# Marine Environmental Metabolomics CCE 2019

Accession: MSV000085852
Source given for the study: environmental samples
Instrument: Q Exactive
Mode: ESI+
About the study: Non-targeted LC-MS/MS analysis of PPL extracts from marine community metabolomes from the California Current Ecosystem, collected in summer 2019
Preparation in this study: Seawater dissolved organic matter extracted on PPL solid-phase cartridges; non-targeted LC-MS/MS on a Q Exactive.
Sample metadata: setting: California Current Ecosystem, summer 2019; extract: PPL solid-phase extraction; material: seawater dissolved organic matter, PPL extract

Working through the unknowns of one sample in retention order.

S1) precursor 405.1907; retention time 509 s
81.0706 = 222 [C6H9+]
93.0703 = 210 [C7H9+]
105.0703 = 192 [C8H9+]
107.0859 = 244 [C8H11+]
109.0651 = 195 [C7H9O+]
119.0858 = 251 [C9H11+]
121.1015 = 221 [C9H13+]
133.1013 = 226 [C10H13+]
145.1015 = 213
157.1014 = 212
173.0963 = 187
183.1171 = 185 [C14H15+]
189.0910 = 212 [C12H13O2+]
215.1067 = 192 [C14H15O2+]
239.1435 = 190 [C17H19O+]
253.1224 = 196 [C17H17O2+]
267.1375 = 191
271.1335 = 186 [C17H19O3+]
285.1492 = 211 [C18H21O3+]
313.1423 = 183
327.1599 = 320 [C20H23O4+ loss of C2H6O3]
345.1698 = 188 [C20H25O5+ loss of C2H4O2]
355.1535 = 205
369.1681 = 201
373.1642 = 247
387.1784 = 213
387.2226 = 230
405.1907 = 999 [C22H29O7+ precursor]
-> C22H29O7+; most likely C22H28O7 as [M+H]+. No structure assigned. Confidence 0.83.

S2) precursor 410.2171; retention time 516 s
95.0859 = 275 [C7H11+]
107.0856 = 292 [C8H11+]
109.0653 = 252 [C7H9O+]
133.1012 = 281 [C10H13+]
135.0805 = 306 [C9H11O+]
157.1012 = 264
171.1162 = 318
213.1274 = 287 [C15H17O+]
227.1427 = 247 [C16H19O+]
231.1388 = 249 [C15H19O2+]
241.1219 = 327
255.1381 = 387
269.1535 = 404 [C18H21O2+]
283.1330 = 393 [C18H19O3+]
287.1643 = 311 [C18H23O3+]
297.1487 = 355 [C19H21O3+]
301.1433 = 378 [C18H21O4+]
315.1591 = 789 [C19H23O4+ loss of C2H9NO3]
329.1748 = 493 [C20H25O4+ loss of CH7NO3]
333.1693 = 448
343.1539 = 579 [C20H23O5+ loss of CH9NO2]
347.1852 = 501 [C20H27O5+ loss of CH5NO2]
357.1678 = 270
357.2040 = 287
361.1645 = 700 [C20H25O6+ loss of CH7NO]
375.1797 = 999
375.2187 = 341
393.1898 = 791
-> C21H32NO7+; most likely C21H28O7 as [M+NH4]+. No structure assigned. Confidence 0.92.

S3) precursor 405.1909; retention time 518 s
93.0704 = 217 [C7H9+]
94.0656 = 293
95.0859 = 321 [C7H11+]
105.0702 = 332 [C8H9+]
107.0858 = 280 [C8H11+]
119.0855 = 327 [C9H11+]
121.1015 = 235 [C9H13+]
126.0314 = 242 [C6H6O3+•]
145.1014 = 264
161.0965 = 227 [C11H13O+]
173.0960 = 271
183.1171 = 213 [C14H15+]
187.1118 = 266 [C13H15O+]
225.1276 = 246 [C16H17O+]
239.1433 = 222 [C17H19O+]
262.2527 = 816
267.1384 = 239 [C18H19O2+]
299.1639 = 212 [C19H23O3+]
309.1481 = 226
313.1437 = 233 [C19H21O4+ loss of C3H8O3]
327.1596 = 262 [C20H23O4+ loss of C2H6O3]
345.1700 = 259 [C20H25O5+ loss of C2H4O2]
359.1856 = 236 [C21H27O5+ loss of CH2O2]
369.1693 = 211 [C22H25O5+ loss of 2 H2O]
373.1646 = 237 [C21H25O6+ loss of CH4O]
387.1735 = 325
387.2232 = 354
405.1897 = 999 [C22H29O7+ precursor]
-> C22H29O7+; most likely C22H28O7 as [M+H]+. No structure assigned. A better scan would help confirm this. Confidence 0.81.

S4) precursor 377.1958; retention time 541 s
81.0704 = 267 [C6H9+]
95.0859 = 309 [C7H11+]
107.0859 = 418 [C8H11+]
119.0857 = 345 [C9H11+]
121.1014 = 252 [C9H13+]
133.1011 = 292 [C10H13+]
145.1010 = 260
157.1013 = 307
161.0963 = 271 [C11H13O+]
171.1167 = 318 [C13H15+]
183.1159 = 278
197.1334 = 274 [C15H17+]
211.1120 = 303 [C15H15O+]
225.1272 = 266 [C16H17O+]
239.1429 = 382 [C17H19O+]
243.1374 = 265
253.1584 = 263
257.1519 = 282
271.1687 = 350
281.1541 = 273 [C19H21O2+ loss of C2H8O4]
285.1485 = 270 [C18H21O3+ loss of C3H8O3]
299.1640 = 448 [C19H23O3+ loss of C2H6O3]
313.1792 = 369
317.1751 = 299 [C19H25O4+ loss of C2H4O2]
341.1749 = 385 [C21H25O4+ loss of 2 H2O]
345.1681 = 273
359.1844 = 470
377.1954 = 999 [C21H29O6+ precursor]
-> C21H29O6+; most likely C21H28O6 as [M+H]+. No structure assigned. Likely class: Prenol lipids. Confidence 0.88.

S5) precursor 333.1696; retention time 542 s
95.0861 = 329 [C7H11+]
107.0861 = 479 [C8H11+]
119.0857 = 347 [C9H11+]
121.1014 = 465 [C9H13+]
133.1010 = 288 [C10H13+]
147.0803 = 263 [C10H11O+]
157.1015 = 301
159.1165 = 352 [C12H15+]
171.1171 = 426 [C13H15+]
185.1324 = 361 [C14H17+]
213.1278 = 440 [C15H17O+]
227.1423 = 325
241.1223 = 308 [C16H17O2+ loss of C3H8O3]
255.1377 = 508
255.1748 = 261 [C18H23O+ loss of CH2O4]
259.1326 = 313 [C16H19O3+ loss of C3H6O2]
269.1537 = 261 [C18H21O2+ loss of CH2O2 + H2O]
269.1905 = 248
273.1489 = 443 [C17H21O3+ loss of C2H4O2]
273.1852 = 759
287.1645 = 338 [C18H23O3+ loss of CH2O2]
287.2010 = 302
297.1850 = 307
301.1440 = 493 [C18H21O4+ loss of CH4O]
301.1806 = 246
315.1592 = 493 [C19H23O4+ loss of H2O]
315.1960 = 626
333.1689 = 999 [C19H25O5+ precursor]
-> Ion formula C19H25O5+; adduct and structure open. A better scan would help confirm this. Confidence 0.98.

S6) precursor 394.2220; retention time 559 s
107.0860 = 234 [C8H11+]
119.0856 = 244 [C9H11+]
129.0186 = 367 [C5H5O4+]
133.1017 = 262 [C10H13+]
145.1015 = 235
157.1015 = 298
169.1016 = 238 [C13H13+]
197.1326 = 254 [C15H17+]
211.1137 = 382
225.1277 = 229
239.1433 = 232
243.1378 = 302 [C16H19O2+]
253.1226 = 224
257.1552 = 330 [C17H21O2+]
267.1386 = 260 [C18H19O2+]
271.1691 = 400 [C18H23O2+]
281.1537 = 344 [C19H21O2+]
285.1485 = 505 [C18H21O3+]
299.1644 = 679 [C19H23O3+ loss of C2H9NO3]
313.1805 = 408 [C20H25O3+ loss of CH7NO3]
317.1379 = 243
317.1752 = 714 [C19H25O4+ loss of C2H7NO2]
327.1596 = 614 [C20H23O4+ loss of CH9NO2]
331.1905 = 519 [C20H27O4+ loss of CH5NO2]
341.1744 = 266
345.1696 = 991 [C20H25O5+ loss of CH7NO]
359.1838 = 999
377.1961 = 762 [C21H29O6+ loss of NH3]
-> C21H32NO6+; most likely C21H28O6 as [M+NH4]+. No structure assigned. Confidence 0.96.

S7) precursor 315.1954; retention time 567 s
105.0703 = 112 [C8H9+]
107.0856 = 112 [C8H11+]
119.0857 = 108 [C9H11+]
121.1014 = 126 [C9H13+]
133.1010 = 106 [C10H13+]
145.1014 = 118
157.1009 = 121
159.1167 = 116 [C12H15+]
161.0599 = 116 [C10H9O2+]
169.1013 = 101 [C13H13+]
171.1165 = 119 [C13H15+]
183.1171 = 103 [C14H15+]
185.1329 = 99 [C14H17+]
187.1118 = 107 [C13H15O+]
209.1331 = 136 [C16H17+]
213.1275 = 111 [C15H17O+]
227.1063 = 111
237.1276 = 135 [C17H17O+ loss of C3H10O2]
241.1224 = 111 [C16H17O2+ loss of C4H10O]
254.2478 = 999
255.1374 = 222
255.1756 = 97 [C18H23O+ loss of C2H4O2]
269.1555 = 180
269.1853 = 138
297.1492 = 211
297.1853 = 273 [C20H25O2+ loss of H2O]
298.2737 = 124
315.1960 = 885 [C20H27O3+ precursor]
-> Ion formula C20H27O3+; adduct and structure open. Confidence 0.99.

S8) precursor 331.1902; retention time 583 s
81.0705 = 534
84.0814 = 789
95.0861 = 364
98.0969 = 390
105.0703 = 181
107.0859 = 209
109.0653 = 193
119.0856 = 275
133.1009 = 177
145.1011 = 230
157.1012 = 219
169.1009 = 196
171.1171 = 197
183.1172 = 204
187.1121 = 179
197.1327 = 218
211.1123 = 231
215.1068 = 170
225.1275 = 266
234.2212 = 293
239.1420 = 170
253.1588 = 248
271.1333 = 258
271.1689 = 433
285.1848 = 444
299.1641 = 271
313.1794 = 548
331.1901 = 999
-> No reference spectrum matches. Formula: undetermined. Losses from the precursor: H2O to 313.1794, CH4O to 299.1641, CH2O2 to 285.1848, C2H4O2 to 271.1689. Low-mass fragments fit 171.1171 C13H15+, 119.0856 C9H11+, 109.0653 C7H9O+, 107.0859 C8H11+, 105.0703 C8H9+, 98.0969 C6H12N+, 95.0861 C7H11+, 84.0814 C5H10N+, 81.0705 C6H9+.

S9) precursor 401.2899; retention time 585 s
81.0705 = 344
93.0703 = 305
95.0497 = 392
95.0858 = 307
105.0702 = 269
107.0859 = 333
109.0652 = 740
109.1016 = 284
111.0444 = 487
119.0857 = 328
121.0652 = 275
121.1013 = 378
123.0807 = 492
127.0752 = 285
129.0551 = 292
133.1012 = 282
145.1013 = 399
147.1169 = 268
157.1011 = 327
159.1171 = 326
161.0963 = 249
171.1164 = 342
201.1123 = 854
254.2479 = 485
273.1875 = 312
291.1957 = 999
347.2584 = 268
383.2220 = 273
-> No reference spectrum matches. Formula candidates: C22H41O6+ (score 0.49, explains 78%). Losses from the precursor: 3 H2O to 347.2584. Low-mass fragments fit 159.1171 C12H15+, 147.1169 C11H15+, 133.1012 C10H13+, 129.0551 C6H9O3+, 123.0807 C8H11O+, 121.1013 C9H13+, 121.0652 C8H9O+, 119.0857 C9H11+, 111.0444 C6H7O2+, 109.1016 C8H13+, 109.0652 C7H9O+, 107.0859 C8H11+, 105.0702 C8H9+, 95.0858 C7H11+, 95.0497 C6H7O+, 93.0703 C7H9+, 81.0705 C6H9+.

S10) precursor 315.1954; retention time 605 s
93.0706 = 85 [C7H9+]
97.0653 = 96 [C6H9O+]
107.0861 = 86 [C8H11+]
109.1016 = 143 [C8H13+]
119.0857 = 102 [C9H11+]
145.1013 = 113
155.0854 = 83 [C12H11+]
157.1012 = 103
159.1170 = 91 [C12H15+]
171.1166 = 100 [C13H15+]
173.0961 = 120
195.1173 = 121 [C15H15+]
197.1329 = 104 [C15H17+]
199.1125 = 84 [C14H15O+]
213.1275 = 88 [C15H17O+]
223.1471 = 93
227.1433 = 88 [C16H19O+ loss of C4H8O2]
241.0806 = 259
241.1215 = 98
241.1586 = 109 [C17H21O+ loss of C3H6O2]
255.1374 = 154
255.1749 = 93 [C18H23O+ loss of C2H4O2]
265.1588 = 99 [C19H21O+ loss of CH6O2]
269.1902 = 110 [C19H25O+ loss of CH2O2]
283.1337 = 92
283.1695 = 164 [C19H23O2+ loss of CH4O]
297.1850 = 200 [C20H25O2+ loss of H2O]
315.1959 = 999 [C20H27O3+ precursor]
-> Ion formula C20H27O3+; adduct and structure open. Confidence 0.99.

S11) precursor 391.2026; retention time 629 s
81.0705 = 10
95.0859 = 13
107.0861 = 10
109.1016 = 12
119.0858 = 11
121.1015 = 10
137.0962 = 11
149.0234 = 140
153.0702 = 11
251.0468 = 999 [C12H12O4P+]
321.1250 = 373 [C17H22O4P+ loss of C5H10]
391.2022 = 149 [C22H32O4P+ precursor]
-> C22H32O4P+; most likely C22H31O4P as [M+H]+. No structure assigned. Confidence 0.99.
Structure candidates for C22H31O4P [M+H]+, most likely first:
- 0.11 bis[4-(2-methylbutan-2-yl)phenyl] hydrogen phosphate, CCC(C)(C)c1ccc(OP(=O)(O)Oc2ccc(C(C)(C)CC)cc2)cc1
- 0.89 none of these

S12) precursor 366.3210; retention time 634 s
81.0704 = 47 [C6H9+]
83.0861 = 36
85.0653 = 38
85.1018 = 144 [C6H13+]
89.0602 = 999
95.0860 = 50 [C7H11+]
105.0701 = 33
107.0708 = 70 [C4H11O3+]
107.0855 = 45 [C8H11+]
109.1017 = 59 [C8H13+]
117.0547 = 42 [C5H9O3+]
121.1011 = 44 [C9H13+]
123.1171 = 30
133.0860 = 487
137.0960 = 31
145.1013 = 33
147.1170 = 36
151.0967 = 62 [C6H15O4+]
156.1385 = 71 [C9H18NO+]
159.1164 = 33
163.1121 = 31
177.1125 = 78
195.1227 = 745 [C8H19O5+]
299.2007 = 48
317.1747 = 34
317.2098 = 66
349.2378 = 34
349.2948 = 192 [C19H41O5+ loss of NH3]
-> Tentatively 2-[2-[2-(2-undecoxyethoxy)ethoxy]ethoxy]ethanol, CCCCCCCCCCCOCCOCCOCCOCCO or a related isomer (C19H40O5, [M+NH4]+). Confidence 0.51.
Structure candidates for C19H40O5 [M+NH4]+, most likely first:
- 0.27 2-[2-[2-(2-undecoxyethoxy)ethoxy]ethoxy]ethanol, CCCCCCCCCCCOCCOCCOCCOCCO
- 0.73 none of these

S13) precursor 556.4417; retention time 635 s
81.0704 = 84 [C6H9+]
85.1016 = 69 [C6H13+]
89.0603 = 999 [C4H9O2+]
93.0703 = 84 [C7H9+]
95.0498 = 83 [C6H7O+]
95.0859 = 81 [C7H11+]
105.0704 = 43 [C8H9+]
107.0863 = 71 [C8H11+]
109.0651 = 64 [C7H9O+]
119.0861 = 65 [C9H11+]
121.0652 = 56 [C8H9O+]
121.1016 = 107 [C9H13+]
123.1171 = 47 [C9H15+]
127.0756 = 59 [C7H11O2+]
133.0860 = 697 [C6H13O3+]
145.1017 = 95
147.1172 = 50 [C11H15+]
157.1013 = 59
159.0806 = 48 [C11H11O+]
159.1169 = 49 [C12H15+]
161.0965 = 42 [C11H13O+]
173.0962 = 42
177.1123 = 239 [C8H17O4+]
187.1125 = 43 [C13H15O+]
283.1741 = 55
299.0623 = 47
327.2032 = 57 [C14H31O8+]
371.2276 = 366 [C16H35O9+]
-> Tentatively Octaethylene glycol monododecyl ether, CCCCCCCCCCCCOCCOCCOCCOCCOCCOCCOCCOCCO or a related isomer (C28H58O9, [M+NH4]+). Confidence 0.69.
Structure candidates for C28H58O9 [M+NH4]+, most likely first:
- 0.69 Octaethylene glycol monododecyl ether, CCCCCCCCCCCCOCCOCCOCCOCCOCCOCCOCCOCCO
- 0.31 none of these

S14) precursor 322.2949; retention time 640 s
83.0861 = 11
85.1018 = 180 [C6H13+]
89.0603 = 999
97.1018 = 19
99.1172 = 11
107.0706 = 57 [C4H11O3+]
133.0860 = 300
151.0965 = 855 [C6H15O4+]
243.2326 = 20
305.2690 = 182 [C17H37O4+ loss of NH3]
-> Tentatively 2-[2-(2-undecoxyethoxy)ethoxy]ethanol, CCCCCCCCCCCOCCOCCOCCO or a related isomer (C17H36O4, [M+NH4]+). Likely class: Organooxygen compounds. Confidence 0.69.
Structure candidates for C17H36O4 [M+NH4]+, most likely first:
- 0.69 2-[2-(2-undecoxyethoxy)ethoxy]ethanol, CCCCCCCCCCCOCCOCCOCCO
- 0.07 2-[2-[2-(9-methyldecoxy)ethoxy]ethoxy]ethanol, CC(C)CCCCCCCCOCCOCCOCCO
- 0.24 none of these

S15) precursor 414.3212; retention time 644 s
85.1017 = 178 [C6H13+]
87.0445 = 21
89.0602 = 647
91.0549 = 46 [C7H7+]
93.0704 = 150 [C7H9+]
95.0496 = 54 [C6H7O+]
103.0547 = 23
107.0860 = 16
119.0494 = 28
119.0857 = 20
121.0650 = 999 [C8H9O+]
121.1012 = 13
133.0860 = 330
135.0805 = 56 [C9H11O+]
139.0755 = 22
147.0805 = 89 [C10H11O+]
149.0962 = 60 [C10H13O+]
163.1119 = 22
165.0910 = 554 [C10H13O2+]
177.1121 = 72
183.1018 = 55 [C10H15O3+]
209.1171 = 141 [C12H17O3+]
227.1278 = 28
247.2058 = 40
271.1539 = 962 [C14H23O5+]
291.2316 = 80
396.4188 = 15
397.2943 = 129
-> C23H44NO5+; most likely C23H40O5 as [M+NH4]+. No structure assigned. Confidence 1.00.
Structure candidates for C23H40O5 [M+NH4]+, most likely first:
- 0.30 CCCCCCC(C)(C)c1ccc(OCCOCCOCCOCCO)cc1
- 0.70 none of these

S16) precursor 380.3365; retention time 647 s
89.0602 = 879
107.0706 = 69 [C4H11O3+]
133.0860 = 514
151.0965 = 90 [C6H15O4+]
177.1122 = 93
195.1227 = 999 [C8H19O5+]
-> Tentatively 3,6,9,12-Tetraoxatetracosan-1-ol, CCCCCCCCCCCCOCCOCCOCCOCCO or a related isomer (C20H42O5, [M+NH4]+). Likely class: Organooxygen compounds. Confidence 0.69.
Structure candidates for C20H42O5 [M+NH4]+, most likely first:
- 0.69 3,6,9,12-Tetraoxatetracosan-1-ol, CCCCCCCCCCCCOCCOCCOCCOCCO
- 0.09 2-[2-[2-(2-dodecan-2-yloxyethoxy)ethoxy]ethoxy]ethanol, CCCCCCCCCCC(C)OCCOCCOCCOCCO
- 0.06 2-[2-[2-(2-dodecan-3-yloxyethoxy)ethoxy]ethoxy]ethanol, CCCCCCCCCC(CC)OCCOCCOCCOCCO
- 0.16 none of these

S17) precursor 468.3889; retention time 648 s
85.1017 = 13
87.0447 = 21
89.0603 = 999
95.0859 = 14
107.0706 = 18
107.0860 = 11
121.1016 = 12
133.0861 = 678
145.1014 = 10
151.0970 = 17
177.1123 = 194
195.1225 = 41 [C8H19O5+]
221.1373 = 10
239.1487 = 38
283.1751 = 552 [C12H27O7+]
427.2202 = 11
451.3626 = 12
-> C24H54NO7+; most likely C24H50O7 as [M+NH4]+. No structure assigned. Confidence 0.84.
Structure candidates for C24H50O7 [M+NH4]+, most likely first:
- 0.38 Hexaethylene glycol monododecyl ether, CCCCCCCCCCCCOCCOCCOCCOCCOCCOCCO
- 0.05 CCCCCCCCCCC(C)OCCOCCOCCOCCOCCOCCO (in silico)
- 0.57 none of these

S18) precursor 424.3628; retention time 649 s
85.1019 = 26
87.0447 = 18
89.0603 = 999
107.0707 = 23
133.0860 = 796
151.0966 = 75 [C6H15O4+]
177.1122 = 106
195.1227 = 55 [C8H19O5+]
239.1489 = 895 [C10H23O6+]
407.3370 = 20
-> [M+NH4]+ of C22H46O6; probably Laureth-5, CCCCCCCCCCCCOCCOCCOCCOCCOCCO or a near isomer. Confidence 0.80.
Structure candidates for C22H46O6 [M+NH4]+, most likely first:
- 0.80 Laureth-5, CCCCCCCCCCCCOCCOCCOCCOCCOCCO
- 0.20 none of these

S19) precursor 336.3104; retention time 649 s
85.1018 = 19
89.0603 = 838
107.0706 = 47 [C4H11O3+]
133.0860 = 152
151.0965 = 999 [C6H15O4+]
-> [M+NH4]+ of C18H38O4; probably Triethylene Glycol Monododecyl Ether, CCCCCCCCCCCCOCCOCCOCCO or a near isomer. Confidence 0.71.
Structure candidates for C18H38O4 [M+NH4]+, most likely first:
- 0.71 Triethylene Glycol Monododecyl Ether, CCCCCCCCCCCCOCCOCCOCCO
- 0.06 2-[2-[2-(10-methylundecoxy)ethoxy]ethoxy]ethanol, CC(C)CCCCCCCCCOCCOCCOCCO
- 0.05 2-[2-[2-(3-methylundecoxy)ethoxy]ethoxy]ethanol, CCCCCCCCC(C)CCOCCOCCOCCO
- 0.04 2-[2-[2-(9-methylundecoxy)ethoxy]ethoxy]ethanol, CCC(C)CCCCCCCCOCCOCCOCCO
- 0.03 2-[2-[2-(5-methylundecoxy)ethoxy]ethoxy]ethanol, CCCCCCC(C)CCCCOCCOCCOCCO
- 0.11 none of these
